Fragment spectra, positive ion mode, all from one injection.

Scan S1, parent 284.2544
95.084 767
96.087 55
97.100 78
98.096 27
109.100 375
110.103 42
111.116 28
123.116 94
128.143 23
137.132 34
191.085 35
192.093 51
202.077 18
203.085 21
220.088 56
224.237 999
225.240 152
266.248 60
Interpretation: Ion formula probably C17H34NO2+. This scan alone may not settle the call. Elutes at 10.3 min.
Fragment ions: 95.084 C7H11+; 97.100 C7H13+; 109.100 C8H13+; 123.116 C9H15+; 224.237 C15H30N+; 266.248 C17H32NO+

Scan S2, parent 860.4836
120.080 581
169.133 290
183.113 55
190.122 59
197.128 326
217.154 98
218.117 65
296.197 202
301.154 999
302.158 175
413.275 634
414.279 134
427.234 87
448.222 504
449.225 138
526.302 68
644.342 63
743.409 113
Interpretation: Tentatively xentrivalpeptide A, CC(C)C(NC(=O)Cc1ccccc1)C(=O)NC1C(=O)NC(Cc2ccccc2)C(=O)N2CCCC2C(=O)NC(C(C)C)C(=O)NC(C(C)C)C(=O)NC(C(C)C)C(=O)OC1C or a related isomer (C46H65N7O9, [M+H]+). Elutes at 8.8 min.
Fragment ions: 120.080 C8H10N+; 169.133 C9H17N2O+; 183.113 C9H15N2O2+; 190.122 C12H16NO+; 197.128 C10H17N2O2+; 217.154 C10H21N2O3+; 218.117 C13H16NO2+
Possible structures for C46H65N7O9 [M+H]+ (probability): xentrivalpeptide A, CC(C)C(NC(=O)Cc1ccccc1)C(=O)NC1C(=O)NC(Cc2ccccc2)C(=O)N2CCCC2C(=O)NC(C(C)C)C(=O)NC(C(C)C)C(=O)NC(C(C)C)C(=O)OC1C (0.14); something else (0.86)

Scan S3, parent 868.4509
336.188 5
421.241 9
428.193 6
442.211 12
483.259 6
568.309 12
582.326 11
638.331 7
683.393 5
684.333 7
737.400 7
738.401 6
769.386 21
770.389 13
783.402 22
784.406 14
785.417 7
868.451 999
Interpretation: Ion formula probably C45H63N7NaO9+. This scan alone may not settle the call. Elutes at 9.3 min.

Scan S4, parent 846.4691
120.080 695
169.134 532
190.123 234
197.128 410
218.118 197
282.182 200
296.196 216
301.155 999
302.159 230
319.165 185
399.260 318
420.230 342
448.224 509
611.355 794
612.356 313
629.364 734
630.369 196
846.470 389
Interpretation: Tentatively Xentrivalpeptide O, CCC1NC(=O)C(C(C)C)NC(=O)C2CCCN2C(=O)C(Cc2ccccc2)NC(=O)C(NC(=O)C(NC(=O)Cc2ccccc2)C(C)C)C(C)OC(=O)C(C(C)C)NC1=O or a related isomer (C45H63N7O9, [M+H]+). Likely class: Peptidomimetics. Elutes at 9.3 min.
Fragment ions: 120.080 C8H10N+; 169.134 C9H17N2O+; 190.123 C12H16NO+; 197.128 C10H17N2O2+; 218.118 C13H16NO2+; 846.470 C45H64N7O9+ precursor
Possible structures for C45H63N7O9 [M+H]+ (probability): Xentrivalpeptide O, CCC1NC(=O)C(C(C)C)NC(=O)C2CCCN2C(=O)C(Cc2ccccc2)NC(=O)C(NC(=O)C(NC(=O)Cc2ccccc2)C(C)C)C(C)OC(=O)C(C(C)C)NC1=O (0.68); something else (0.32)

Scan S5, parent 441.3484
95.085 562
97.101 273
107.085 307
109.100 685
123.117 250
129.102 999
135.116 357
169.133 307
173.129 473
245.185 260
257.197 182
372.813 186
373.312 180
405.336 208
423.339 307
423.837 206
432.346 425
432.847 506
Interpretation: Neutral losses: H2O to 423.339. By mass alone: 123.117 C9H15+, 107.085 C8H11+, 97.101 C7H13+. Ranked ion formulas (unconfirmed): C28H45N2O2+ (72% of fragment height). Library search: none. Elutes at 7.9 min.

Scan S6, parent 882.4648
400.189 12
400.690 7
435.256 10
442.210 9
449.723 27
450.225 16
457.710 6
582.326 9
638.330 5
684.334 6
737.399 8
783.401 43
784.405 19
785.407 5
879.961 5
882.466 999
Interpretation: Tentatively xentrivalpeptide A, CC(C)C(NC(=O)Cc1ccccc1)C(=O)NC1C(=O)NC(Cc2ccccc2)C(=O)N2CCCC2C(=O)NC(C(C)C)C(=O)NC(C(C)C)C(=O)NC(C(C)C)C(=O)OC1C or a related isomer (C46H65N7O9, [M+Na]+). Likely class: Peptidomimetics. This ion alone may not settle the call. Elutes at 9.7 min.

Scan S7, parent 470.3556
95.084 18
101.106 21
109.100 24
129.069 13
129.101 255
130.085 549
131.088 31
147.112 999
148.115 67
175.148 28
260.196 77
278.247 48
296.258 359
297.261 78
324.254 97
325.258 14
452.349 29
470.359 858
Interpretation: Ion formula probably C25H48N3O5+. Elutes at 7.9 min.
Fragment ions: 130.085 C6H12NO2+; 147.112 C6H15N2O2+; 260.196 C12H26N3O3+; 278.247 C18H32NO+; 296.258 C18H34NO2+; 324.254 C19H34NO3+; 470.359 C25H48N3O5+ precursor

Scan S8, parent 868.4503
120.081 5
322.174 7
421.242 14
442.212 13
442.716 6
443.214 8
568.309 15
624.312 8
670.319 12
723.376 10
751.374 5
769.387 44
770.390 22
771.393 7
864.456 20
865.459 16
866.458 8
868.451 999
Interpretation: Ion C45H63N7NaO9+, likely [M+Na]+ of C45H63N7O9; structure open. Elutes at 9.5 min.
Fragment ions: 120.081 C8H10N+; 868.451 C45H63N7NaO9+ precursor

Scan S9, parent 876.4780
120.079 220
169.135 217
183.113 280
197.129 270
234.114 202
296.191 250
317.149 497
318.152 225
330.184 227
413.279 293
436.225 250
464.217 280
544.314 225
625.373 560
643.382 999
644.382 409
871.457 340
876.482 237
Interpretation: Ion C46H66N7O10+, likely [M+H]+ of C46H65N7O10; structure open. Likely class: Peptidomimetics. Elutes at 9.3 min.
Fragment ions: 120.079 C8H10N+; 183.113 C9H15N2O2+; 197.129 C10H17N2O2+; 296.191 C10H26N5O5+; 876.482 C46H66N7O10+ precursor

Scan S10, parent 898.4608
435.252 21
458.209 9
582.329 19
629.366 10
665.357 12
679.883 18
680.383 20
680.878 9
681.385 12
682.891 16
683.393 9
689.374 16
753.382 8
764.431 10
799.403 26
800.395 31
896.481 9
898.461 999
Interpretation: Ion C46H65N7NaO10+, likely [M+Na]+ of C46H65N7O10; structure open. This ion alone may not settle the call. Elutes at 9.3 min.

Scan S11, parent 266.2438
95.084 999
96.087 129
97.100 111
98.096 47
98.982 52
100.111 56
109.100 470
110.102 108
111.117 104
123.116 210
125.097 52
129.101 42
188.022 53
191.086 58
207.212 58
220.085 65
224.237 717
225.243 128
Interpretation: By mass alone: 100.111 C6H14N+, 97.100 C7H13+. Ranked ion formulas (unconfirmed): C17H32NO+ (68% of fragment height). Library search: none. Elutes at 10.3 min.

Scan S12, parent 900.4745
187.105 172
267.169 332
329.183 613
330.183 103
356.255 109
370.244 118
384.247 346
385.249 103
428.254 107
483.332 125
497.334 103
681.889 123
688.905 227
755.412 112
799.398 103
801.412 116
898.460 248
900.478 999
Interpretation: Ion formula probably C46H67N7NaO10+. This scan alone may not settle the call. Elutes at 8.6 min.

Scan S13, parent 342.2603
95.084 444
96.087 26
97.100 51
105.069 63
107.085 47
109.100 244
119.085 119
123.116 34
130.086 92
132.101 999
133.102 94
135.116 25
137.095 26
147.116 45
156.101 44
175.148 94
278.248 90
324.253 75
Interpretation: Ion formula probably C19H36NO4+. Elutes at 9.8 min.
Fragment ions: 95.084 C7H11+; 97.100 C7H13+; 105.069 C8H9+; 107.085 C8H11+; 109.100 C8H13+; 119.085 C9H11+; 130.086 C6H12NO2+; 132.101 C6H14NO2+; 147.116 C11H15+; 156.101 C8H14NO2+; 175.148 C13H19+; 278.248 C18H32NO+; 324.253 C19H34NO3+

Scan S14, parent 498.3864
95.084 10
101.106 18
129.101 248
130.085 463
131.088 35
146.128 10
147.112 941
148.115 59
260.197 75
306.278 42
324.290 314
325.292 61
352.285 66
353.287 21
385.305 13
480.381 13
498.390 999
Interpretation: Ion C27H52N3O5+, likely [M+H]+ of C27H51N3O5; structure open. Elutes at 8.7 min.
Fragment ions: 130.085 C6H12NO2+; 147.112 C6H15N2O2+; 306.278 C20H36NO+; 324.290 C20H38NO2+; 352.285 C21H38NO3+; 498.390 C27H52N3O5+ precursor

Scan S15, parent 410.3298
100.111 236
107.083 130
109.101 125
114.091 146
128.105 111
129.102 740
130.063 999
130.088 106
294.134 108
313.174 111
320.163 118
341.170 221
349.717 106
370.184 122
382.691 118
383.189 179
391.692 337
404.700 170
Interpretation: By mass alone: 100.111 C6H14N+. Formula: undetermined. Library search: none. Elutes at 8.1 min.

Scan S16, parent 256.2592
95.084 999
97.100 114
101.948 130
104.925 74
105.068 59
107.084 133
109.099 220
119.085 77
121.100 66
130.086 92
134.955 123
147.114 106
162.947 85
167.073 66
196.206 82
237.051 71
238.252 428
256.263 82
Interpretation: Ranked ion formulas (unconfirmed): C16H34NO+ (55% of fragment height). Top candidate: [M+H]+ of C16H33NO. Assuming C16H34NO+: fragment formulas: 238.252 C16H32N+, 196.206 C13H26N+, 121.100 C9H13+, 109.099 C8H13+, 107.084 C8H11+, 97.100 C7H13+, 95.084 C7H11+. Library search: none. Elutes at 9.1 min.

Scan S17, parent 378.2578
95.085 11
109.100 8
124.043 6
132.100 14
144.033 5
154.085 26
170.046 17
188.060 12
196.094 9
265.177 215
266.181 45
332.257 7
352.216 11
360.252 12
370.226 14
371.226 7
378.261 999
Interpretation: Ion formula probably C20H37NNaO4+. This ion alone may not settle the call. Elutes at 10.3 min.
Fragment ions: 95.085 C7H11+; 132.100 C6H14NO2+; 154.085 C8H12NO2+; 360.252 C20H35NNaO3+; 378.261 C20H37NNaO4+ precursor

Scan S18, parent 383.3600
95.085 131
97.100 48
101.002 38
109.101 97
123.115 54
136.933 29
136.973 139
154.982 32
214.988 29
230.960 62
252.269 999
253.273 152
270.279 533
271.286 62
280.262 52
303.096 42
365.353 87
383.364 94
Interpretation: Ranked ion formulas (unconfirmed): C23H47N2O2+ (72% of fragment height). Top candidate: [M+H]+ of C23H46N2O2. Assuming C23H47N2O2+: main product ions: 365.353 C23H45N2O+, 280.262 C18H34NO+, 270.279 C17H36NO+, 252.269 C17H34N+, 123.115 C9H15+, 109.101 C8H13+, 97.100 C7H13+, 95.085 C7H11+. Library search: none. Elutes at 10.0 min.

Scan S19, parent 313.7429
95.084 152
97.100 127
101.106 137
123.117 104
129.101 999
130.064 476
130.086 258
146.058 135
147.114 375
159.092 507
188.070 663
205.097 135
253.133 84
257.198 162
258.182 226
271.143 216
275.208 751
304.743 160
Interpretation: By mass alone: 101.106 C5H13N2+, 97.100 C7H13+. Formula: undetermined. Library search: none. Elutes at 7.8 min.

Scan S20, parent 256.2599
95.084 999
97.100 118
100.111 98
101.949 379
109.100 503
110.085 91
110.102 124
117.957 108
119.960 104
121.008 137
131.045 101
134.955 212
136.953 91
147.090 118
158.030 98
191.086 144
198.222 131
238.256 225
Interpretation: Ion formula probably C16H34NO+. This ion alone may not settle the call. Elutes at 9.0 min.
Fragment ions: 95.084 C7H11+; 97.100 C7H13+; 100.111 C6H14N+; 109.100 C8H13+; 198.222 C13H28N+

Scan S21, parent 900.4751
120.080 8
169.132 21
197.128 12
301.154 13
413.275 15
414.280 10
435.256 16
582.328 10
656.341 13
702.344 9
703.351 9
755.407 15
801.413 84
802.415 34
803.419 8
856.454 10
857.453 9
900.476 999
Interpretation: Ion C46H67N7NaO10+, likely [M+Na]+ of C46H67N7O10; structure open. Elutes at 8.5 min.
Fragment ions: 120.080 C8H10N+; 169.132 C9H17N2O+; 900.476 C46H67N7NaO10+ precursor
Possible structures for C46H67N7O10 [M+Na]+ (probability): CC(C)C(NC(=O)C(NC(=O)C(NC(=O)C1CCCN1C(=O)C(Cc1ccccc1)NC(=O)C(NC(=O)C(NC(=O)Cc1ccccc1)C(C)C)C(C)O)C(C)C)C(C)C)C(=O)O (in silico) (0.06); CCCC(=O)NC(Cc1ccccc1)C(=O)NC(C(=O)NC(Cc1ccccc1)C(=O)N1CCCC1C(=O)NC(C(=O)NC(C(=O)NC(C(=O)O)C(C)C)C(C)C)C(C)C)C(C)O (in silico) (0.05); something else (0.89)

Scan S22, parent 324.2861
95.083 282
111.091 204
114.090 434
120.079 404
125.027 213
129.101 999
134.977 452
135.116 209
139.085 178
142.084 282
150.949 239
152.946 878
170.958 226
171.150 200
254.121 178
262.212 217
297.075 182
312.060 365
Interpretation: Formula: undetermined. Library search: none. Elutes at 8.1 min.

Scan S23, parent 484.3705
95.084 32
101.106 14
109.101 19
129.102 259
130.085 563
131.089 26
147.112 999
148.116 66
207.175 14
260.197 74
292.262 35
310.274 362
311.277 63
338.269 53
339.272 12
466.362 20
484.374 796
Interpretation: Ion C26H50N3O5+, likely [M+H]+ of C26H49N3O5; structure open. Elutes at 8.3 min.
Fragment ions: 130.085 C6H12NO2+; 147.112 C6H15N2O2+; 310.274 C19H36NO2+; 338.269 C20H36NO3+; 484.374 C26H50N3O5+ precursor

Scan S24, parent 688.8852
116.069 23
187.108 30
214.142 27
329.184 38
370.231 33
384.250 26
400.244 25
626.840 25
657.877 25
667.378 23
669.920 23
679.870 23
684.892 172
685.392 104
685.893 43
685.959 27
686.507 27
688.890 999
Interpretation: By mass alone: 116.069 C5H10NO2+. Formula: undetermined. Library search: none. Elutes at 8.4 min.

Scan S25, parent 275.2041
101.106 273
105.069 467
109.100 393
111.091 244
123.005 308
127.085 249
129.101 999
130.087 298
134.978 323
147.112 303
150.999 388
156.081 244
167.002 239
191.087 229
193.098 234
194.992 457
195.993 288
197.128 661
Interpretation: By mass alone: 101.106 C5H13N2+. Formula: undetermined. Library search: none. Elutes at 7.8 min.

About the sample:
Organism or sample type: Photorhabdus or Xenorhabdus
Instrument: impact
Preparation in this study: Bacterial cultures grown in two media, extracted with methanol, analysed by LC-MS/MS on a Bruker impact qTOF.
Extract: methanol
Material: bacterial culture extract
Method: Bruker impact qTOF LC-MS/MS
Data set: PhotoXeno Thai screen
Repository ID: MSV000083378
